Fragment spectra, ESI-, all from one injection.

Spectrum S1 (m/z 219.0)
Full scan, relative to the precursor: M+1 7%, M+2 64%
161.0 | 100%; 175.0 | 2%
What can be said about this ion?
Best ion formula, uncertain: C8H5Cl2O3-. tR 3131 s. Energy setting: 35.

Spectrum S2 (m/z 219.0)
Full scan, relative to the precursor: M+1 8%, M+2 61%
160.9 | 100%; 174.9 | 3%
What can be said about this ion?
Composition C8H5Cl2O3-; not identified further. A better scan would help confirm this. tR 3133 s. Energy setting: 35.

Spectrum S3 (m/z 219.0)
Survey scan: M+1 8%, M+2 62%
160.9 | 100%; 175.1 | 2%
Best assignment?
Composition C8H5Cl2O3-; not identified further. A better scan would help confirm this. tR 3135 s. Energy setting: 35.

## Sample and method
Listed for the study as a whole: Jatropha curcas, blank sample
Mass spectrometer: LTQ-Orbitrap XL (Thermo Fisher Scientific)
Sample metadata: dev stage: stage 1 (female flower-buds); isolate: KDRI2022_SE15_JC0001; organism: Jatropha curcas; tissue: fruit
Data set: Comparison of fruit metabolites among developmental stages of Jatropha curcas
